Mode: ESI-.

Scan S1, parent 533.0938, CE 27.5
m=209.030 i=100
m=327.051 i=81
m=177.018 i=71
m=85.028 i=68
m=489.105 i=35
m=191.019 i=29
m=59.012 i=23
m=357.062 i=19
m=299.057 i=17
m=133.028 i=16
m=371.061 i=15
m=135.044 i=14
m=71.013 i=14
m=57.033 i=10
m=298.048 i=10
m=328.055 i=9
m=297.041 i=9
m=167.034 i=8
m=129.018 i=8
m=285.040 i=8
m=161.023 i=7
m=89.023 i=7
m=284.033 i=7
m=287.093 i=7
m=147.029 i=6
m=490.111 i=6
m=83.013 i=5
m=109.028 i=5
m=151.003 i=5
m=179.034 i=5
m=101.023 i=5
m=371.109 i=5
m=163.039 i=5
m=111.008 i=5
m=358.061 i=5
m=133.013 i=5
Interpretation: Ion C24H21O14-, likely [M-H]- of C24H22O14; structure open.
Peak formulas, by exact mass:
111.008 = C5H3O3-
133.013 = C4H5O5-
167.034 = C8H7O4-
177.018 = C9H5O4-
179.034 = C9H7O4-
191.019 = C6H7O7-
209.030 = C6H9O8-
285.040 = C15H9O6-
287.093 = C16H15O5-
297.041 = C16H9O6-
299.057 = C16H11O6-
327.051 = C17H11O7-
357.062 = C18H13O8-
371.061 = C15H15O11-
489.105 = C23H21O12- (loss of CO2)

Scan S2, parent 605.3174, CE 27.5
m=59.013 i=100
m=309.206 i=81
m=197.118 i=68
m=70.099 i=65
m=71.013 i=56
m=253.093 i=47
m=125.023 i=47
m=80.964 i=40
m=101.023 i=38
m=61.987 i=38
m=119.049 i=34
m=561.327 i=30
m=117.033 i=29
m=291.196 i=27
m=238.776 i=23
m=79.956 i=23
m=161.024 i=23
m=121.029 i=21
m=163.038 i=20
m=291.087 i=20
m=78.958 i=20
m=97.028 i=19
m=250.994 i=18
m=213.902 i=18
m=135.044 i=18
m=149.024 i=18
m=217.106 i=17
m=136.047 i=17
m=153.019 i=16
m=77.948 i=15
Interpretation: Tentative composition C29H49O13-. This spectrum alone may not be enough to confirm it.

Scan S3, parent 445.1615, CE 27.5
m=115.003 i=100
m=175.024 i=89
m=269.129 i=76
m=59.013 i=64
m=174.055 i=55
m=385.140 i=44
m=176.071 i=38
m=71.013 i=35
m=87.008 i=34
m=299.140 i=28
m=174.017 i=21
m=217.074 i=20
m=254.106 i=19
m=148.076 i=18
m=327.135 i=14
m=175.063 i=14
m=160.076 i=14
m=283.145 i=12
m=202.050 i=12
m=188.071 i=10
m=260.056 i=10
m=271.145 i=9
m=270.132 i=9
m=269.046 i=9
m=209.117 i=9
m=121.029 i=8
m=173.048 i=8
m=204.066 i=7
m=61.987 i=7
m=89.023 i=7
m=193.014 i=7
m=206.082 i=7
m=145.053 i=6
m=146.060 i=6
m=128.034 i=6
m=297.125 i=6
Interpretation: Tentative composition C22H25N2O8-.
Peak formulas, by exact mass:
148.076 = C9H10NO-
160.076 = C10H10NO-
174.017 = C6H6O6-•
174.055 = C10H8NO2-
175.024 = C6H7O6-
176.071 = C10H10NO2-
188.071 = C11H10NO2-
193.014 = C9H5O5-
202.050 = C11H8NO3-
206.082 = C11H12NO3-
217.074 = C12H11NO3-•
254.106 = C15H14N2O2-•
260.056 = C13H10NO5-
269.046 = C15H9O5-
269.129 = C16H17N2O2-
271.145 = C16H19N2O2-
283.145 = C17H19N2O2-
297.125 = C17H17N2O3-
299.140 = C17H19N2O3-
327.135 = C18H19N2O4-
385.140 = C20H21N2O6- (loss of C2H4O2)

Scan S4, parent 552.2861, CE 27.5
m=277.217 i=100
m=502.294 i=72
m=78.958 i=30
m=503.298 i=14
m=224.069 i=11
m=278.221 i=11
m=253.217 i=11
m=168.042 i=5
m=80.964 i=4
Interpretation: A weak lead: LPC 18:3, C26H48NO7P, [M+Cl]-.
Peak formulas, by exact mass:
224.069 = C7H15NO5P-
253.217 = C16H29O2-
277.217 = C18H29O2-

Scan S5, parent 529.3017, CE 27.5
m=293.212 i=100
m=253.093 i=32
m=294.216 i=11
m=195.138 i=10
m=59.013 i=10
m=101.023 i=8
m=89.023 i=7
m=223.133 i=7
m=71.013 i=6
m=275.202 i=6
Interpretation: A weak lead: MGMG 18:3;O, C27H46O10, [M-H]-.
Peak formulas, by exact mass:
195.138 = C12H19O2-
223.133 = C13H19O3-
253.093 = C9H17O8-
275.202 = C18H27O2-
293.212 = C18H29O3-

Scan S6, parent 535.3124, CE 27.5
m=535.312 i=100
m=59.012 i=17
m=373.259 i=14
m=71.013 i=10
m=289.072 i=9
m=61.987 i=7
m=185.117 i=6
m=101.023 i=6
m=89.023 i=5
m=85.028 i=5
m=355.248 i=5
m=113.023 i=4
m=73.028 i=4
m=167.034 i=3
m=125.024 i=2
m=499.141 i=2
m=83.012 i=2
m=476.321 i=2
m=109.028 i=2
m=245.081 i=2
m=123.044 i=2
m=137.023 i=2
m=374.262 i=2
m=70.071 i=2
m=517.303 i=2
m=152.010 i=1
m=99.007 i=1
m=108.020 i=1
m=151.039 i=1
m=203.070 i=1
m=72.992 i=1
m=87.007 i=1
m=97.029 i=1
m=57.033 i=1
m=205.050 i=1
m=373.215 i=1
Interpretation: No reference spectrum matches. Tentative formulas, best first: C27H43N4O7-, score 0.16. Losses from the precursor: C6H10O5 to 373.259. Small ions: 108.020 C4H2N3O-.

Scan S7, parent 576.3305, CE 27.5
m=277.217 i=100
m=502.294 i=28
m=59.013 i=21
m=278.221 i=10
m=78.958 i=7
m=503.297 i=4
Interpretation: Ion C28H51NO9P-, likely [M+CH3COO]- of C26H48NO7P; structure open. Class: Glycerophospholipids.
Peak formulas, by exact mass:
277.217 = C18H29O2-
502.294 = C25H45NO7P- (loss of C3H6O2)

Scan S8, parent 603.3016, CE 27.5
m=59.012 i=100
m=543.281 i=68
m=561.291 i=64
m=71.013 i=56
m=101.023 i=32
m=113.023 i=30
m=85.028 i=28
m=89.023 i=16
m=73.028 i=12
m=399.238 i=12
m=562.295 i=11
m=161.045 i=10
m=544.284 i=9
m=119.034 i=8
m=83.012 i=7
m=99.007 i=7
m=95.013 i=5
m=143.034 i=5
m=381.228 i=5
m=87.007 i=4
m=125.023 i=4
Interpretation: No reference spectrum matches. No formula scored well. Losses from the precursor: C2H2O to 561.291, C2H4O2 to 543.281.

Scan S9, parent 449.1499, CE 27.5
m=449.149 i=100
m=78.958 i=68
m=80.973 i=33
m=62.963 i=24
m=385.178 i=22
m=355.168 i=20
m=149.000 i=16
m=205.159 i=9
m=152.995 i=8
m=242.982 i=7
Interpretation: Ion C19H31O8P2-, likely [M-H]- of C19H32O8P2; structure open.

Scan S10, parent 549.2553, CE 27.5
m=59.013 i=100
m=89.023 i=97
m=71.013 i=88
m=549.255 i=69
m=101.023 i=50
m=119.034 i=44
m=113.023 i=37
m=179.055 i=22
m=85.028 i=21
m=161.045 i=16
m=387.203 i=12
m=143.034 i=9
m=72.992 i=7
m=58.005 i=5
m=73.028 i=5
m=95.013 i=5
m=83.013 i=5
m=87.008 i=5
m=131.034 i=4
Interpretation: Tentative composition C25H41O13-. This spectrum alone may not be enough to confirm it.

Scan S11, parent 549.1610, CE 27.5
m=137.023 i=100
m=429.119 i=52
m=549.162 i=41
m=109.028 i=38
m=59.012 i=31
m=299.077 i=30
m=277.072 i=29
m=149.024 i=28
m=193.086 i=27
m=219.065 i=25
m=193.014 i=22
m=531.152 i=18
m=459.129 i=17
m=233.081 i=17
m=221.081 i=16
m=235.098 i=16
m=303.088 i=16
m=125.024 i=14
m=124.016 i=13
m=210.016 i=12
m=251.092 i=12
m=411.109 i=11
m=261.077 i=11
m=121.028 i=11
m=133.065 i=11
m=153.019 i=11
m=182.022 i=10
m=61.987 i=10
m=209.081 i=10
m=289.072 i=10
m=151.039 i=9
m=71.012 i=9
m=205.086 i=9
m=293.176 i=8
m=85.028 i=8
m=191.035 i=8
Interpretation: Ion C26H29O13-, likely [M-H]- of C26H30O13; structure open.
Peak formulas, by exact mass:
124.016 = C6H4O3-•
125.024 = C6H5O3-
133.065 = C9H9O-
149.024 = C8H5O3-
151.039 = C8H7O3-
153.019 = C7H5O4-
191.035 = C10H7O4-
193.014 = C9H5O5-
193.086 = C11H13O3-
205.086 = C12H13O3-
209.081 = C11H13O4-
221.081 = C12H13O4-
233.081 = C13H13O4-
235.098 = C13H15O4-
251.092 = C13H15O5-
261.077 = C14H13O5-
277.072 = C14H13O6-
289.072 = C15H13O6-
299.077 = C13H15O8-
303.088 = C16H15O6-
411.109 = C22H19O8-
429.119 = C22H21O9-
459.129 = C23H23O10- (loss of C3H6O3)
531.152 = C26H27O12- (loss of H2O)
549.162 = C26H29O13- (precursor)

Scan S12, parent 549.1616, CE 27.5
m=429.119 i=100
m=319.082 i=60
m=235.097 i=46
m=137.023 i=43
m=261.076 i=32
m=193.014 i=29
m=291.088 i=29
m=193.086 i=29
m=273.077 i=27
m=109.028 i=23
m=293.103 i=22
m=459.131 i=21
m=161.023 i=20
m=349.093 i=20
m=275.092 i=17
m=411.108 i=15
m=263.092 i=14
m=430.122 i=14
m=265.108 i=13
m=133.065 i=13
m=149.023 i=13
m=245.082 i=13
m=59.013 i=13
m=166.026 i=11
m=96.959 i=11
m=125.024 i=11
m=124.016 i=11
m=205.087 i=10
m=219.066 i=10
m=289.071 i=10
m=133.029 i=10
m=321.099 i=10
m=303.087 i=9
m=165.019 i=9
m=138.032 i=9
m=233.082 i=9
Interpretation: Tentative composition C26H29O13-.
Peak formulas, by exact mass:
124.016 = C6H4O3-•
125.024 = C6H5O3-
133.029 = C8H5O2-
133.065 = C9H9O-
165.019 = C8H5O4-
193.014 = C9H5O5-
205.087 = C12H13O3-
219.066 = C12H11O4-
233.082 = C13H13O4-
235.097 = C13H15O4-
245.082 = C14H13O4-
261.076 = C14H13O5-
263.092 = C14H15O5-
265.108 = C14H17O5-
273.077 = C15H13O5-
275.092 = C15H15O5-
291.088 = C15H15O6-
293.103 = C15H17O6-
303.087 = C16H15O6-
319.082 = C16H15O7-
321.099 = C16H17O7-
349.093 = C17H17O8-
411.108 = C22H19O8-
429.119 = C22H21O9-
459.131 = C23H23O10- (loss of C3H6O3)

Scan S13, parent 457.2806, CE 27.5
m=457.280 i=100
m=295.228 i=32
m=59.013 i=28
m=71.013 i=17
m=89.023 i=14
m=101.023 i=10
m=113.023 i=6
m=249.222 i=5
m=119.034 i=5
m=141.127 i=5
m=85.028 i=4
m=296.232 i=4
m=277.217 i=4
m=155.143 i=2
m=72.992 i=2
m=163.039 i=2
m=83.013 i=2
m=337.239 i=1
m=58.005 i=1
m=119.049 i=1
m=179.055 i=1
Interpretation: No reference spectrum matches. No formula scored well. Losses from the precursor: C6H10O5 to 295.228, C6H12O6 to 277.217.

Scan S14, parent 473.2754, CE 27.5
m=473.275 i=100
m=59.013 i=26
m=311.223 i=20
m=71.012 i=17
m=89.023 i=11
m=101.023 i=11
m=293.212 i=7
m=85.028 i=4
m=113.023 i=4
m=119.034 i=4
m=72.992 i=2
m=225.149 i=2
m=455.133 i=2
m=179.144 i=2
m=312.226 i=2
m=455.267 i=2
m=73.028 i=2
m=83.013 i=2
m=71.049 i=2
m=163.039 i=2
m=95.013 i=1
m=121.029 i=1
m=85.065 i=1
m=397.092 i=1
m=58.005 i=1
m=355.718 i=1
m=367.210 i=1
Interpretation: Tentative composition C24H41O9-. This spectrum alone may not be enough to confirm it.

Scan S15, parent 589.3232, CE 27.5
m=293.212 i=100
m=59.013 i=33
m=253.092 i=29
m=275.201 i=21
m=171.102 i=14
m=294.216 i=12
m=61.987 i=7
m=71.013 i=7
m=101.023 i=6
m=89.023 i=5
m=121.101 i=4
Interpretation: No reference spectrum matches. Tentative formulas, best first: C30H45N4O8-, score 0.08.

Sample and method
Study organism: Cyperus rotundus
Instrument: Q Exactive
Study: Reference metabolome of Cyperus rotundus, several tissues, redundant spectra removed
